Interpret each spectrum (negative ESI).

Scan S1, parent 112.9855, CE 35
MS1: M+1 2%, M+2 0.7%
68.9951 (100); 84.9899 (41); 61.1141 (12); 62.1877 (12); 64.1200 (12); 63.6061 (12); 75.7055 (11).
Ion formula C2F3O2-; adduct and structure open. Confidence 0.97. RT 12.9 min.
Peaks: 68.9951: CF3- loss of CO2; 84.9899: CF3O- loss of CO

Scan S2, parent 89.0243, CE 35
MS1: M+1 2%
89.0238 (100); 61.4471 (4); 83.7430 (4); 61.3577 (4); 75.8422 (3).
Tentative composition C3H5O3-. This scan alone may not settle the call. RT 12.9 min.

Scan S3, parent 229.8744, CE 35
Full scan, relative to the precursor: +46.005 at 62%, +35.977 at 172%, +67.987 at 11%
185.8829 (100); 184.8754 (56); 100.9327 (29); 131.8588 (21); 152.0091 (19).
Reads as inorganic or metal-containing ion. Confidence 0.80. RT 13.0 min.

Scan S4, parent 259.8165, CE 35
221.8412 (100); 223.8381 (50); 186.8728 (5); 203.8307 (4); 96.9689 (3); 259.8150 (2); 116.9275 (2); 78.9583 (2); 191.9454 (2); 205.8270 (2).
Reads as inorganic or metal-containing ion. Confidence 0.80. RT 13.0 min.

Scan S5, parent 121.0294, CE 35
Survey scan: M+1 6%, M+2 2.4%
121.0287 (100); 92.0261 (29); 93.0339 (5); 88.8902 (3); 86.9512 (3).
[M-H]- of C7H6O2; a weak lead is 4-hydroxybenzaldehyde, O=Cc1ccc(O)cc1 or something close to it. Class: Organooxygen compounds. Confidence 0.52. RT 13.0 min.
Possible structures for C7H6O2 [M-H]- (probability): 0.47 4-hydroxybenzaldehyde, O=Cc1ccc(O)cc1; 0.12 3-Hydroxybenzaldehyde, O=Cc1cccc(O)c1; 0.09 2-Hydroxybenzaldehyde, O=Cc1ccccc1O; 0.32 something else
Peaks: 92.0261: C6H4O-•; 93.0339: C6H5O- loss of CO; 121.0287: C7H5O2- precursor

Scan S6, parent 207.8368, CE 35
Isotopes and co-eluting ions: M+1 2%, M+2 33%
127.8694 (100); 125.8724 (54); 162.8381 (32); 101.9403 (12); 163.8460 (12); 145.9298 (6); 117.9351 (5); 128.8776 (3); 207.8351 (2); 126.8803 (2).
Reads as inorganic or metal-containing ion. Confidence 0.80. RT 13.0 min.

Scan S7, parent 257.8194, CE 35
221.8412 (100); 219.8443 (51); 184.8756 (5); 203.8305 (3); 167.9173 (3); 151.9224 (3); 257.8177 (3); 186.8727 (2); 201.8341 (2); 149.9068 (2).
Reads as inorganic or metal-containing ion. Confidence 0.80. RT 13.0 min.

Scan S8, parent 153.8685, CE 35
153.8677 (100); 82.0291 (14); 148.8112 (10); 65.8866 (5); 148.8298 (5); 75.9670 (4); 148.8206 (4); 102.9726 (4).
Reads as inorganic or metal-containing ion. Confidence 0.65. RT 13.0 min.

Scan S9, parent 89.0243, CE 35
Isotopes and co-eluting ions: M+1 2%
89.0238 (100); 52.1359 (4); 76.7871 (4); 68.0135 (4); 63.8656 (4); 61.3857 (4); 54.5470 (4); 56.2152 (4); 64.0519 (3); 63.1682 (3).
Ion formula C3H5O3-; adduct and structure open. This scan alone may not settle the call. RT 13.0 min.

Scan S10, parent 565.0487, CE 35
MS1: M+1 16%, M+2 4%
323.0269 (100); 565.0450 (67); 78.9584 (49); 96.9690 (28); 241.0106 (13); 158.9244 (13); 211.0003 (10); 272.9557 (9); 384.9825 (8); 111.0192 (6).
C15H23N2O17P2-; most likely C15H24N2O17P2 as [M-H]-. No structure assigned. Class: Pyrimidine nucleotides. Confidence 1.00. RT 13.0 min.
Possible structures for C15H24N2O17P2 [M-H]- (probability): 0.30 Uridine diphosphate glucose, O=c1nc(O)ccn1C1OC(COP(=O)(O)OP(=O)(O)OC2OC(CO)C(O)C(O)C2O)C(O)C1O; 0.70 something else
Peaks: 78.9584: O3P-; 96.9690: H2O4P-; 111.0192: C4H3N2O2-; 211.0003: C5H8O7P-; 241.0106: C6H10O8P-; 323.0269: C9H12N2O9P-; 384.9825: C9H11N2O11P2-; 565.0450: C15H23N2O17P2- precursor

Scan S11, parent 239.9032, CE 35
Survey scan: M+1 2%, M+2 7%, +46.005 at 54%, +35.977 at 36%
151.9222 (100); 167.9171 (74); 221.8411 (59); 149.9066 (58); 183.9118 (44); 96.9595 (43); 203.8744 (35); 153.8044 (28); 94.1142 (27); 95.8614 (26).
Reads as inorganic or metal-containing ion. Confidence 0.65. RT 13.0 min.

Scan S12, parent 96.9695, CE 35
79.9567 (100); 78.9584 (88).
Ion formula H2O4P-; adduct and structure open. Possibly formed in the source. The spectrum may be mixed. RT 13.0 min.

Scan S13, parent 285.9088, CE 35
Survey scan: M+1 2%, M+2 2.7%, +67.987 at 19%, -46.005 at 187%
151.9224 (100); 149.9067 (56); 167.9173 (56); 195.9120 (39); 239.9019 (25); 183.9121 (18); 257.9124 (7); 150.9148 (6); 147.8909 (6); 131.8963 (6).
Reads as inorganic or metal-containing ion. Confidence 0.80. RT 13.0 min.

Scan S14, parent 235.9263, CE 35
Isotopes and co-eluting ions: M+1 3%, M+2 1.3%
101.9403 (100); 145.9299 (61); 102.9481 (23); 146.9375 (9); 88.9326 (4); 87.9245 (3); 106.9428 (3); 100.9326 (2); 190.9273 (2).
Reads as inorganic or metal-containing ion. Confidence 0.80. RT 13.1 min.

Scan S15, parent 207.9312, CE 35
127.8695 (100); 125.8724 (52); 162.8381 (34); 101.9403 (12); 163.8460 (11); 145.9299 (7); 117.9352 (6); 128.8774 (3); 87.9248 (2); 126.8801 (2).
Reads as inorganic or metal-containing ion. Confidence 0.80. The spectrum may be mixed. RT 13.1 min.

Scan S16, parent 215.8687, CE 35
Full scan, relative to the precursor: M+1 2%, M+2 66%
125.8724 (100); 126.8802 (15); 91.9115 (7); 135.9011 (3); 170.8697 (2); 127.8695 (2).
Reads as inorganic or metal-containing ion. Confidence 0.80. RT 13.1 min.

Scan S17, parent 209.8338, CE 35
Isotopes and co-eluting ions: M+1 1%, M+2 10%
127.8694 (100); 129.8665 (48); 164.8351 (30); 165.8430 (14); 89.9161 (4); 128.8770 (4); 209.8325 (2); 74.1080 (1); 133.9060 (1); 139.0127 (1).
Reads as inorganic or metal-containing ion. Confidence 0.80. RT 13.1 min.

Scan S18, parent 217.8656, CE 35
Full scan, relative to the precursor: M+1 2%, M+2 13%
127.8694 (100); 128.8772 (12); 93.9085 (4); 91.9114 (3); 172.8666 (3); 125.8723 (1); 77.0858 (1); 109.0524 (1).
Reads as inorganic or metal-containing ion. Confidence 0.80. RT 13.1 min.

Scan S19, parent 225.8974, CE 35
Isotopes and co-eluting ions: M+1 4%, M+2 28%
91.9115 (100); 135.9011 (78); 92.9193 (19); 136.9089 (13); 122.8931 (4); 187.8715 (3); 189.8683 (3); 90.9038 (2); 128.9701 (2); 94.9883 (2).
Reads as inorganic or metal-containing ion. Confidence 0.80. RT 13.1 min.

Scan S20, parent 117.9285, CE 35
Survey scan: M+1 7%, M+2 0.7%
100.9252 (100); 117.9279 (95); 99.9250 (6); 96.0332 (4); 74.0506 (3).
Reads as inorganic or metal-containing ion. Confidence 0.65. RT 13.1 min.

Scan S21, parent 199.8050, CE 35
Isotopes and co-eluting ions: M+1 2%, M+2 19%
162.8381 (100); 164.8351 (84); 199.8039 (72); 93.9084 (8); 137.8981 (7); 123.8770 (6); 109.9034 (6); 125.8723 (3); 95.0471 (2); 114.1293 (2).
Reads as inorganic or metal-containing ion. Confidence 0.80. RT 13.1 min.

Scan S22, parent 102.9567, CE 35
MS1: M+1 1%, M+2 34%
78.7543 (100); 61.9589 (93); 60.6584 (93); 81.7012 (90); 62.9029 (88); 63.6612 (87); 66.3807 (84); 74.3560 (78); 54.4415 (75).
Reads as inorganic or metal-containing ion. This scan alone may not settle the call. Confidence 0.69. RT 13.1 min.

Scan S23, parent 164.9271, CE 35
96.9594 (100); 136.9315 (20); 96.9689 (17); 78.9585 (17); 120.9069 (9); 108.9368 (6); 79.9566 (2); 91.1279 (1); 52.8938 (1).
Reads as inorganic or metal-containing ion. Confidence 0.80. The spectrum may be mixed. RT 13.1 min.

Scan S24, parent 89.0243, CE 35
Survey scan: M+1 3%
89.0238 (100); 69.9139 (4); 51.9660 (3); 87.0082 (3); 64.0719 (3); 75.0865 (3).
Ion formula C3H5O3-; adduct and structure open. This scan alone may not settle the call. RT 13.1 min.

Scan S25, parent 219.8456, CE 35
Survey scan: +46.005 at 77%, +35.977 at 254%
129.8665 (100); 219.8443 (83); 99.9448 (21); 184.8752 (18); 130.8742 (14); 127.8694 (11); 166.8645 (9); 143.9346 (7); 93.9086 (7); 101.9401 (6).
Reads as inorganic or metal-containing ion. Confidence 0.80. RT 13.1 min.

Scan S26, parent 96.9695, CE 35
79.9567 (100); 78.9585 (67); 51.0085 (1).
Ion formula H2O4P-; adduct and structure open. Possibly formed in the source. The spectrum may be mixed. RT 13.1 min.

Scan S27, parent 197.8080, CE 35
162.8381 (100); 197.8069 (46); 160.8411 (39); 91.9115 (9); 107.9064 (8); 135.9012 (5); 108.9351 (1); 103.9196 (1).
Reads as inorganic or metal-containing ion. Confidence 0.80. RT 13.1 min.

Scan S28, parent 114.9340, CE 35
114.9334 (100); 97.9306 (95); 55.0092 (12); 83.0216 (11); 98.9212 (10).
Reads as inorganic or metal-containing ion. Confidence 0.65. RT 13.2 min.

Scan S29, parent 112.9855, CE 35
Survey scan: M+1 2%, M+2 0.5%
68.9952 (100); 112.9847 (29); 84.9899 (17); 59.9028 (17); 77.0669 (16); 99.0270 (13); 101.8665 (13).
Tentative composition C2F3O2-. Class: Carboxylic acids and derivatives. Confidence 0.86. RT 13.2 min.
Peaks: 68.9952: CF3- loss of CO2; 84.9899: CF3O- loss of CO; 112.9847: C2F3O2- precursor

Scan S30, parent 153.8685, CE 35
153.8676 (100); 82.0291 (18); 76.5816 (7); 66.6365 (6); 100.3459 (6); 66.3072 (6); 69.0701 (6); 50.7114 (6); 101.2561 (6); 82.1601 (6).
Reads as inorganic or metal-containing ion. This scan alone may not settle the call. Confidence 0.78. RT 13.2 min.

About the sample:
Species: Homo sapiens
Instrument: Thermo Fusion Tribrid Orbitrap
Preparation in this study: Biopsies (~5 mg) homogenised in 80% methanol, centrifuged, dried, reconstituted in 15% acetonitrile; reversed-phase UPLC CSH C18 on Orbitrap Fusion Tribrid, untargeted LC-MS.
Sample: material: colon biopsy; treatment: before FMT-AID; clinical group: ulcerative colitis; factor: Pre-FMT; chromatography: Reversed phase; ACQUITY UPLC CSH C18 (100 x 1 mm, 1.7 um)
Project: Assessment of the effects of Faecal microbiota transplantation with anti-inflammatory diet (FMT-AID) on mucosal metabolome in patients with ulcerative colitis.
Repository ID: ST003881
